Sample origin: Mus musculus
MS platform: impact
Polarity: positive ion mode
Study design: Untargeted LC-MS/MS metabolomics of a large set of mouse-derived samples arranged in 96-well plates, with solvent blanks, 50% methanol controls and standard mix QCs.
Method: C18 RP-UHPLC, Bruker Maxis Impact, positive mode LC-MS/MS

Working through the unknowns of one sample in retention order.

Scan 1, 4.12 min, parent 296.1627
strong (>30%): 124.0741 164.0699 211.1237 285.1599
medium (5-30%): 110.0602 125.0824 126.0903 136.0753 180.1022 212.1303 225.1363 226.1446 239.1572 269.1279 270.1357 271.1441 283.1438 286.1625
By mass alone: 136.0753 C8H10NO+, 110.0602 C6H8NO+. Often a marker: 136.0753 (tyrosine immonium); isomers are possible.

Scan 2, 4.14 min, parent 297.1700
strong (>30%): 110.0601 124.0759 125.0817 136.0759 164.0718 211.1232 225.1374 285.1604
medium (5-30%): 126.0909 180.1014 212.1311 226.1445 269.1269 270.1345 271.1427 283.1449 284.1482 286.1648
By mass alone: 136.0759 C8H10NO+, 126.0909 C7H12NO+, 124.0759 C7H10NO+, 110.0601 C6H8NO+. Often a marker: 136.0759 (tyrosine immonium); isomers are possible.

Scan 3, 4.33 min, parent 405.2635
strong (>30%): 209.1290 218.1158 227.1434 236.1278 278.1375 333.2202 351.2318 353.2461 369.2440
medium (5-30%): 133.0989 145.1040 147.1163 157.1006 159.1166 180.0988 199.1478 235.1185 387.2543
Ion formula C24H37O5+; adduct and structure open. This scan alone may not settle the call.

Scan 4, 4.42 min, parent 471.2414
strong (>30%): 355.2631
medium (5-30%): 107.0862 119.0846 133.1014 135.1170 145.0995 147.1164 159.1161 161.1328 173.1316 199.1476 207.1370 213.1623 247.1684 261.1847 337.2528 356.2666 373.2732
Peaks explained: 161.1328 C12H17+, 159.1161 C12H15+, 147.1164 C11H15+, 133.1014 C10H13+. Ion formula probably C24H39O7S+.

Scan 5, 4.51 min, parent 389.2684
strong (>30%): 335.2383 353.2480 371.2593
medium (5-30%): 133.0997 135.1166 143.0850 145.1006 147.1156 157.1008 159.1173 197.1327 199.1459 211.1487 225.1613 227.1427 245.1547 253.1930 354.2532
Ion formula C24H37O4+; adduct and structure open. This scan alone may not settle the call.

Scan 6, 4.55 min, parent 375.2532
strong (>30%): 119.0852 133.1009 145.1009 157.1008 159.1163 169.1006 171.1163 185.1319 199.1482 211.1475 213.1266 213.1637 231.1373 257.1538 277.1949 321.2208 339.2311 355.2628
Fragment formulas: 339.2311 C23H31O2+, 171.1163 C13H15+. Ion formula C23H35O4+; adduct and structure open. Class: Steroids and steroid derivatives.
Possible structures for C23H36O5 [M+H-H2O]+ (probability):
  23% CC(CC(=O)O)C1CCC2C3C(O)CC4CC(=O)CCC4(C)C3CC(O)C12C
  13% CC(CCC(=O)O)C1CCC2C3C(O)CC4CC(O)CCC4(C)C3CC3OC312
  64% not listed

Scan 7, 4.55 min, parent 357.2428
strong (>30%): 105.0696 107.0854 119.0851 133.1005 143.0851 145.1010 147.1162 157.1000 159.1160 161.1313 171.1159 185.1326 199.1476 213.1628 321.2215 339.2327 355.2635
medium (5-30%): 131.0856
Assigned ions: 213.1628 C16H21+, 185.1326 C14H17+, 159.1160 C12H15+, 145.1010 C11H13+, 133.1005 C10H13+, 119.0851 C9H11+. Ion formula C23H33O3+; adduct and structure open. Class: Steroids and steroid derivatives.
Possible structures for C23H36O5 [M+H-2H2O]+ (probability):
  34% CC(CC(=O)O)C1CCC2C3C(O)CC4CC(=O)CCC4(C)C3CC(O)C12C
  12% CC(CCC(=O)O)C1CCC2C3C(O)CC4CC(O)CCC4(C)C3CC3OC312
  6% CC12CCC(=O)CC1CC(O)C1C2CC(O)C2(C)C(CCCC(=O)O)CCC12
  3% 20,22-dihydrodigoxigenin, CC12CCC(O)CC1CCC1C2CC(O)C2(C)C(C3COC(=O)C3)CCC12O
  45% not listed

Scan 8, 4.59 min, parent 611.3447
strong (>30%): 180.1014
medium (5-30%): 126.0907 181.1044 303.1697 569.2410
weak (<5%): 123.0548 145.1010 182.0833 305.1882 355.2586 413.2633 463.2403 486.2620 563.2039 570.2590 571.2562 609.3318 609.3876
Main product ions: 303.1697 C17H23N2O3+, 180.1014 C10H14NO2+. C33H47N4O7+; most likely C33H46N4O7 as [M+H]+. No structure assigned. Class: Tetrapyrroles and derivatives.
